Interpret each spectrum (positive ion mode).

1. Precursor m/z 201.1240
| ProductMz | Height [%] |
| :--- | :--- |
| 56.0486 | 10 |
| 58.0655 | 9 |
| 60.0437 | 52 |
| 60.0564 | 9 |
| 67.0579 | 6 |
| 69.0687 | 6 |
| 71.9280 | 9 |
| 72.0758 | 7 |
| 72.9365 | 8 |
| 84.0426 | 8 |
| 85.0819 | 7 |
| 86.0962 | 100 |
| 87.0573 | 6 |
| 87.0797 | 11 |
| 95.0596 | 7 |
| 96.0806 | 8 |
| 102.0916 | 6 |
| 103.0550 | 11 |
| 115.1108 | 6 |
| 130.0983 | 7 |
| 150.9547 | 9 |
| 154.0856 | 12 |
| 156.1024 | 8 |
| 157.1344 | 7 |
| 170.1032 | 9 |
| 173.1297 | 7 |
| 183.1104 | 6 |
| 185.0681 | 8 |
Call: C9H17N2O3+; most likely C9H16N2O3 as [M+H]+. No structure assigned. This scan alone may not settle the call. Estimated probability 0.78. RT 5.3 min.
Ranked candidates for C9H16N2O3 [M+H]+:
- CC(C)CC1N=C(O)C(CO)N=C1O (15%)
- something else (85%)
Peaks:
- 56.0486 = C3H6N+
- 58.0655 = C3H8N+
- 60.0437 = C2H6NO+
- 86.0962 = C5H12N+
- 87.0797 = C5H11O+
- 95.0596 = C5H7N2+
- 96.0806 = C6H10N+
- 102.0916 = C5H12NO+ (loss of C4H5NO2)
- 103.0550 = C8H7+ (loss of CH10N2O3)
- 154.0856 = C8H12NO2+ (loss of CH5NO)
- 156.1024 = C8H14NO2+ (loss of CH3NO)
- 157.1344 = C8H17N2O+ (loss of CO2)

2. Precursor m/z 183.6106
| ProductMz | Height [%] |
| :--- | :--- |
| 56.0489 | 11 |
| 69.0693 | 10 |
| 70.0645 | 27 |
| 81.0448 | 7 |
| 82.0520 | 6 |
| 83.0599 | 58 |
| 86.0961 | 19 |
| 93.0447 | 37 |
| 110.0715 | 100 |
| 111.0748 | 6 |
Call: Unassigned. RT 5.2 min.

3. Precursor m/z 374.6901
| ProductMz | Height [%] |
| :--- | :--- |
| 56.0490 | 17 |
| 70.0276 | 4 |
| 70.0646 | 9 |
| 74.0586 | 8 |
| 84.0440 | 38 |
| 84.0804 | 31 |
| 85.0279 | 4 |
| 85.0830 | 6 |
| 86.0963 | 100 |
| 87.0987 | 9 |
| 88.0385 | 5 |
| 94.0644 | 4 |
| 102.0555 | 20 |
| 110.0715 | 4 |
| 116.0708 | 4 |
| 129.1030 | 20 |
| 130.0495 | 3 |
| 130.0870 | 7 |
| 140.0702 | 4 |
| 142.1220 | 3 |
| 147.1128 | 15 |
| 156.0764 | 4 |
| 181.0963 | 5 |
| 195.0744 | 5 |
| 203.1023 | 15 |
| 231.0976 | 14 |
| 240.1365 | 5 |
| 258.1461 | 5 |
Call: Low-mass fragments fit 147.1128 C6H15N2O2+, 130.0870 C6H12NO2+, 129.1030 C6H13N2O+, 102.0555 C4H8NO2+, 86.0963 C5H12N+, 84.0804 C5H10N+, 84.0440 C4H6NO+, 70.0646 C4H8N+, 56.0490 C3H6N+. Commonly read as 86.0963 (leucine or isoleucine immonium), 84.0804 (lysine or pipecolate immonium), 84.0440 (glutamate or glutamine fragment), though other structures fit. RT 5.3 min.

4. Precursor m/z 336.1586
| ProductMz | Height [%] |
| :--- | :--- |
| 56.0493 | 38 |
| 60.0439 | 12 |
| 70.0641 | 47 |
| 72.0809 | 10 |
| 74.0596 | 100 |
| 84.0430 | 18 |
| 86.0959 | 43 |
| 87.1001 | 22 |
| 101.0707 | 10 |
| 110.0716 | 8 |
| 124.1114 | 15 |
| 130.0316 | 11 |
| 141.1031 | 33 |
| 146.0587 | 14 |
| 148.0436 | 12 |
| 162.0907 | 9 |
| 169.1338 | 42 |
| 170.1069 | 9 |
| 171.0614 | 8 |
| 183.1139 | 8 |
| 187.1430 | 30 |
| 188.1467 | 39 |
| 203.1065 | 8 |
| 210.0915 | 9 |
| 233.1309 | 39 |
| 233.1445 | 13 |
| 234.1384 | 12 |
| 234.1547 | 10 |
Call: Best ion formula, uncertain: C13H26N3O5S+. Estimated probability 0.58. RT 5.2 min.
Ranked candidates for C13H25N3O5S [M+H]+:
- Thr-Ile-Cys, CCC(C)C(NC(=O)C(N)C(C)O)C(=O)NC(CS)C(=O)O (14%)
- Thr-Leu-Cys, CC(C)CC(NC(=O)C(N)C(C)O)C(=O)NC(CS)C(=O)O (9%)
- Thr-Cys-Leu, CC(C)CC(NC(=O)C(CS)NC(=O)C(N)C(C)O)C(=O)O (5%)
- something else (72%)
Peaks:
- 56.0493 = C3H6N+
- 60.0439 = C2H6NO+
- 72.0809 = C4H10N+
- 74.0596 = C3H8NO+
- 86.0959 = C5H12N+
- 101.0707 = C4H9N2O+
- 110.0716 = C5H8N3+
- 124.1114 = C8H14N+
- 130.0316 = C5H8NOS+
- 141.1031 = C7H13N2O+
- 148.0436 = C5H10NO2S+
- 162.0907 = C10H12NO+
- 169.1338 = C9H17N2O+
- 183.1139 = C9H15N2O2+
- 188.1467 = C10H22NS+
- 210.0915 = C6H16N3O3S+
- 233.1309 = C10H21N2O2S+

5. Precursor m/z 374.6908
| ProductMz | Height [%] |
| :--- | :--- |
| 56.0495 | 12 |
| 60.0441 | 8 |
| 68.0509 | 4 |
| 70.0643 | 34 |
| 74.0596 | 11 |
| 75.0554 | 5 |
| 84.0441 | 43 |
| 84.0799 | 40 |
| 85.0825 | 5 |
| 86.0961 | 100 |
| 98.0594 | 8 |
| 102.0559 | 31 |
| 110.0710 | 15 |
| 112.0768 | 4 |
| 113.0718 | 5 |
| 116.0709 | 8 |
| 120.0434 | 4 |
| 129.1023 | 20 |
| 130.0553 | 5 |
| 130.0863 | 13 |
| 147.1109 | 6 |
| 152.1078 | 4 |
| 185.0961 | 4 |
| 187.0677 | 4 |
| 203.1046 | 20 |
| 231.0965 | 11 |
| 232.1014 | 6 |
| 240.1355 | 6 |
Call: Low-mass fragments fit 130.0863 C6H12NO2+, 129.1023 C6H13N2O+, 116.0709 C5H10NO2+, 110.0710 C5H8N3+, 86.0961 C5H12N+, 84.0441 C4H6NO+, 74.0596 C3H8NO+, 60.0441 C2H6NO+, 56.0495 C3H6N+. Commonly read as 86.0961 (leucine or isoleucine immonium), 84.0441 (glutamate or glutamine fragment), though other structures fit. RT 5.2 min.

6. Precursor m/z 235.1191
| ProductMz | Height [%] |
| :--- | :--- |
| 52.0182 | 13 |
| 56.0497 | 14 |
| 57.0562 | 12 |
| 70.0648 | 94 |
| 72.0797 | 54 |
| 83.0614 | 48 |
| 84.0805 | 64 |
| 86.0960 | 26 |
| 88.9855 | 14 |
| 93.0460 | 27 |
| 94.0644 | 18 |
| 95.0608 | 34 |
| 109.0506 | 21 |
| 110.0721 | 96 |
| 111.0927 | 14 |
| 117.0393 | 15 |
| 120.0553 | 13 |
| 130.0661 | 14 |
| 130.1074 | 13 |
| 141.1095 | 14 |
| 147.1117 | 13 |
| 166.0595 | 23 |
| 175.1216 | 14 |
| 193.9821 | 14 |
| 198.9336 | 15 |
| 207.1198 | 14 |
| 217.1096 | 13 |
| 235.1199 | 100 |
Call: Tentatively Cyclo(his-pro), O=C1C(Cc2cnc[nH]2)N=C(O)C2CCCN12 (C11H14N4O2, [M+H]+). Class: Carboxylic acids and derivatives. Estimated probability 0.61. RT 5.3 min.
Ranked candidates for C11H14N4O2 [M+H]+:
- Cyclo(his-pro), O=C1C(Cc2cnc[nH]2)N=C(O)C2CCCN12 (61%)
- something else (39%)
Peaks:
- 52.0182 = C3H2N+
- 56.0497 = C3H6N+
- 70.0648 = C4H8N+
- 83.0614 = C4H7N2+
- 84.0805 = C5H10N+
- 86.0960 = C5H12N+
- 94.0644 = C6H8N+
- 95.0608 = C5H7N2+
- 109.0506 = C4H5N4+
- 110.0721 = C5H8N3+
- 111.0927 = C6H11N2+
- 120.0553 = C6H6N3+
- 130.0661 = C9H8N+
- 217.1096 = C11H13N4O+ (loss of H2O)
- 235.1199 = precursor

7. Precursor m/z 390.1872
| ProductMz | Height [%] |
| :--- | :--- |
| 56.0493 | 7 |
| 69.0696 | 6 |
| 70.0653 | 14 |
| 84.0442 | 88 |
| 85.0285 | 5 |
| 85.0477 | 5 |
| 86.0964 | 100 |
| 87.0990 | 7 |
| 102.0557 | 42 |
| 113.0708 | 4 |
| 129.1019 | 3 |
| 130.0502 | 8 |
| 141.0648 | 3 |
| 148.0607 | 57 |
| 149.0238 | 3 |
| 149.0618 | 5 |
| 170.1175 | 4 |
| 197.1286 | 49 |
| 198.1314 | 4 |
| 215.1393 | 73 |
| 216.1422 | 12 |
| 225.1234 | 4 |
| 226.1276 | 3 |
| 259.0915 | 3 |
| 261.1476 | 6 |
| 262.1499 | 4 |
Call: [M+H]+ of C16H27N3O8; a weak lead is Glu-Leu-Glu, CC(C)CC(NC(=O)C(N)CCC(=O)O)C(=O)NC(CCC(=O)O)C(=O)O or something close to it. Class: Polypeptides. Estimated probability 0.62. RT 5.2 min.
Ranked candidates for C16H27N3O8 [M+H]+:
- Glu-Leu-Glu, CC(C)CC(NC(=O)C(N)CCC(=O)O)C(=O)NC(CCC(=O)O)C(=O)O (62%)
- Glu-Ile-Glu, CCC(C)C(NC(=O)C(N)CCC(=O)O)C(=O)NC(CCC(=O)O)C(=O)O (4%)
- something else (34%)
Peaks:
- 56.0493 = C3H6N+
- 69.0696 = C5H9+
- 70.0653 = C4H8N+
- 84.0442 = C4H6NO+
- 85.0285 = C4H5O2+
- 86.0964 = C5H12N+
- 102.0557 = C4H8NO2+
- 113.0708 = C5H9N2O+
- 130.0502 = C5H8NO3+
- 148.0607 = C5H10NO4+
- 170.1175 = C9H16NO2+
- 197.1286 = C10H17N2O2+
- 215.1393 = C10H19N2O3+

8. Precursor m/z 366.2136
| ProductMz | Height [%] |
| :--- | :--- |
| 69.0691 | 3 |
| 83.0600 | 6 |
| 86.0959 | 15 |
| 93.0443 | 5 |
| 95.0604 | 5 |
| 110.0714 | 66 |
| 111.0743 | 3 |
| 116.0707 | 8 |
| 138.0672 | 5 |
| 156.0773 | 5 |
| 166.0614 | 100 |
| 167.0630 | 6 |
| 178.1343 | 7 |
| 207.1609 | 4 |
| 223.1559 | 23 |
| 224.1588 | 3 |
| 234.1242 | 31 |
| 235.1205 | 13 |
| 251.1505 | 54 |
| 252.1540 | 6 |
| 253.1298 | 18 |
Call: [M+H]+ of C17H27N5O4; a weak lead is CC(C)CC(N)C(=O)NC(Cc1cnc[nH]1)C(=O)N1CCCC1C(=O)O or something close to it. Estimated probability 0.52. RT 5.3 min.
Ranked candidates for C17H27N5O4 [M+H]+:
- CC(C)CC(N)C(=O)NC(Cc1cnc[nH]1)C(=O)N1CCCC1C(=O)O (39%)
- CCC(C)C(N)C(=O)NC(Cc1cnc[nH]1)C(=O)N1CCCC1C(=O)O (17%)
- something else (44%)
Peaks:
- 83.0600 = C4H7N2+
- 86.0959 = C5H12N+
- 93.0443 = C5H5N2+
- 95.0604 = C5H7N2+
- 110.0714 = C5H8N3+
- 116.0707 = C5H10NO2+
- 138.0672 = C6H8N3O+
- 156.0773 = C6H10N3O2+
- 166.0614 = C7H8N3O2+
- 178.1343 = C10H16N3+
- 223.1559 = C11H19N4O+
- 234.1242 = C12H16N3O2+
- 235.1205 = C13H17NO3+•
- 251.1505 = C12H19N4O2+
- 253.1298 = C11H17N4O3+

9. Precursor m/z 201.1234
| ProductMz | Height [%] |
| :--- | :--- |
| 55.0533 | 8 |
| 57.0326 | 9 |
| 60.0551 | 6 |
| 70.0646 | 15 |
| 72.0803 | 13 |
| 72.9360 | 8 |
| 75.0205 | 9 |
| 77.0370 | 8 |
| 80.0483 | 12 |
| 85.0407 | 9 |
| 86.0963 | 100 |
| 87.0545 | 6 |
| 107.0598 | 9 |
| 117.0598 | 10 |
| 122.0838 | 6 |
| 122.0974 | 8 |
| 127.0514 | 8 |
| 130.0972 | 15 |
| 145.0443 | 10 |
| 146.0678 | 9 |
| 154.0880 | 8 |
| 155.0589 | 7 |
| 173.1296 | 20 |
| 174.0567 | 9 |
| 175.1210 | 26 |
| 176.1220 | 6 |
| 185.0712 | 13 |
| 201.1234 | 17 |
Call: Best ion formula, uncertain: C9H17N2O3+. Class: Carboxylic acids and derivatives. Estimated probability 0.80. RT 5.3 min.
Peaks:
- 55.0533 = C4H7+
- 57.0326 = C3H5O+
- 70.0646 = C4H8N+
- 72.0803 = C4H10N+
- 86.0963 = C5H12N+
- 87.0545 = C3H7N2O+
- 107.0598 = C6H7N2+ (loss of C3H10O3)
- 122.0974 = C8H12N+ (loss of CH5NO3)
- 201.1234 = precursor

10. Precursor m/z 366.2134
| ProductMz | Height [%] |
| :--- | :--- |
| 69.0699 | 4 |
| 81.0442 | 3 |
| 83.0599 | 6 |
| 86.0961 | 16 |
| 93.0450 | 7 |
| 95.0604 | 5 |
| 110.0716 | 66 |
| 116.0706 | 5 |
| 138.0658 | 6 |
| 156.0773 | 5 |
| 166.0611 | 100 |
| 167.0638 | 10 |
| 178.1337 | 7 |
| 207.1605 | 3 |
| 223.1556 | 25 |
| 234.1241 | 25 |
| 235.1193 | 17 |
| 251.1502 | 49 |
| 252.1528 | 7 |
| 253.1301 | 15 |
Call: [M+H]+ of C17H27N5O4; a weak lead is CC(C)CC(N)C(=O)NC(Cc1cnc[nH]1)C(=O)N1CCCC1C(=O)O or something close to it. Estimated probability 0.52. RT 5.3 min.
Ranked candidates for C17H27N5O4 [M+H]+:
- CC(C)CC(N)C(=O)NC(Cc1cnc[nH]1)C(=O)N1CCCC1C(=O)O (39%)
- CCC(C)C(N)C(=O)NC(Cc1cnc[nH]1)C(=O)N1CCCC1C(=O)O (17%)
- something else (44%)
Peaks:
- 83.0599 = C4H7N2+
- 86.0961 = C5H12N+
- 93.0450 = C5H5N2+
- 95.0604 = C5H7N2+
- 110.0716 = C5H8N3+
- 116.0706 = C5H10NO2+
- 138.0658 = C6H8N3O+
- 156.0773 = C6H10N3O2+
- 166.0611 = C7H8N3O2+
- 178.1337 = C10H16N3+
- 223.1556 = C11H19N4O+
- 234.1241 = C12H16N3O2+
- 235.1193 = C11H15N4O2+
- 251.1502 = C12H19N4O2+
- 253.1301 = C11H17N4O3+

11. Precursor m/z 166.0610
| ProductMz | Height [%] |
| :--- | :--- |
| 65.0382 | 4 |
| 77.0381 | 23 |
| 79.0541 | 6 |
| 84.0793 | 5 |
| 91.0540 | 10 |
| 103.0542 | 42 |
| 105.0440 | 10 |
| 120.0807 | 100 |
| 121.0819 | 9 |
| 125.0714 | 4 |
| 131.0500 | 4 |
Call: Low-mass fragments fit 103.0542 C8H7+, 91.0540 C7H7+, 77.0381 C6H5+. RT 5.2 min.

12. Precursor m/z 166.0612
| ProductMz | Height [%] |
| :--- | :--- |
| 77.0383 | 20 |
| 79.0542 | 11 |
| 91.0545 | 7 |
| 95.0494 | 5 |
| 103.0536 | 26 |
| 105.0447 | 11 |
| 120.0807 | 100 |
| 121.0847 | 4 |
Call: Best ion formula, uncertain: C7H8N3O2+. May be an in-source fragment. Some main peaks are unassigned, so the spectrum may be mixed. RT 5.2 min.

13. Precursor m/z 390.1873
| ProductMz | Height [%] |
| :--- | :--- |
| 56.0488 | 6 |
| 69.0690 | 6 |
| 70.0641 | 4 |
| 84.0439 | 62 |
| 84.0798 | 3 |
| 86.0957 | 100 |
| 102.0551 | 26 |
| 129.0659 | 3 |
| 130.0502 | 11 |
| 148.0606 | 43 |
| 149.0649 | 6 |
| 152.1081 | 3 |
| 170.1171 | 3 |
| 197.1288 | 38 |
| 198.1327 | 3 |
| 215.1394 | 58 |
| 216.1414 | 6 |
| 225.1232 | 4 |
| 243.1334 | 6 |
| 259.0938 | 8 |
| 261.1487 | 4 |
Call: [M+H]+ of C16H27N3O8; a weak lead is Glu-Leu-Glu, CC(C)CC(NC(=O)C(N)CCC(=O)O)C(=O)NC(CCC(=O)O)C(=O)O or something close to it. Class: Polypeptides. Estimated probability 0.63. RT 5.2 min.
Ranked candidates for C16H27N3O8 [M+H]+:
- Glu-Leu-Glu, CC(C)CC(NC(=O)C(N)CCC(=O)O)C(=O)NC(CCC(=O)O)C(=O)O (63%)
- Glu-Ile-Glu, CCC(C)C(NC(=O)C(N)CCC(=O)O)C(=O)NC(CCC(=O)O)C(=O)O (4%)
- something else (33%)
Peaks:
- 56.0488 = C3H6N+
- 69.0690 = C5H9+
- 84.0439 = C4H6NO+
- 86.0957 = C5H12N+
- 102.0551 = C4H8NO2+
- 130.0502 = C5H8NO3+
- 148.0606 = C5H10NO4+
- 197.1288 = C10H17N2O2+
- 215.1394 = C10H19N2O3+
- 243.1334 = C11H19N2O4+
- 259.0938 = C10H15N2O6+

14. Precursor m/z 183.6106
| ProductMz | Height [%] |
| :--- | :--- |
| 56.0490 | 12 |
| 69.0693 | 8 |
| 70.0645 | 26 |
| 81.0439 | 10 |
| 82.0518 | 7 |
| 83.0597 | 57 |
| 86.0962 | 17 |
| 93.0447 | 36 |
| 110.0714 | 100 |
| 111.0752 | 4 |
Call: No confident match or formula. RT 5.2 min.

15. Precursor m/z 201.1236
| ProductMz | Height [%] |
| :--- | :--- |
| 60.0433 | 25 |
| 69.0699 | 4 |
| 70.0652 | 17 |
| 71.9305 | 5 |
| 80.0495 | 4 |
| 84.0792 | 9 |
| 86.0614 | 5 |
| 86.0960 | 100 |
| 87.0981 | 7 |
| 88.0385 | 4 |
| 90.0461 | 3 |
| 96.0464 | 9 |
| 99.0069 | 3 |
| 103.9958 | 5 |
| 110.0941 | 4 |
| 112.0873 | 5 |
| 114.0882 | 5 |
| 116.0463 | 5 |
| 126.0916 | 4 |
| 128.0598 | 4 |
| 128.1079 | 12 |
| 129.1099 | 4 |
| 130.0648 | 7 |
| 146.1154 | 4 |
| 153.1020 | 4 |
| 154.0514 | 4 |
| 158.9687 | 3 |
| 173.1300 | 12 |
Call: C9H17N2O3+; most likely C9H16N2O3 as [M+H]+. No structure assigned. This scan alone may not settle the call. Estimated probability 0.84. RT 5.2 min.
Ranked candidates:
- CC(C)CC1N=C(O)C(CO)N=C1O as [M+H]+ (30%)
- Cyclo-(Ile-Ser), CCC(C)C1NC(=O)C(CO)NC1=O as [M+H]+ (13%)
- Serylleucine, CC(C)CC(NC(=O)C(N)CO)C(=O)O as [M+H-H2O]+ (4%)
- something else (53%)
Peaks:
- 70.0652 = C4H8N+
- 86.0960 = C5H12N+
- 126.0916 = C7H12NO+ (loss of C2H5NO2)
- 128.1079 = C7H14NO+ (loss of C2H3NO2)
- 130.0648 = C9H8N+ (loss of H9NO3)
- 153.1020 = C8H13N2O+ (loss of CH4O2)

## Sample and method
Species: Pseudomonas aeruginosa
Acquired on: timsTOF Pro
Method: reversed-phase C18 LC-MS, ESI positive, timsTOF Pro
Extract: methanol
Time: grown to OD600 about 2
Material: bacterial cell pellet
Medium: LB medium
Strain: isolate Psae1439
Study: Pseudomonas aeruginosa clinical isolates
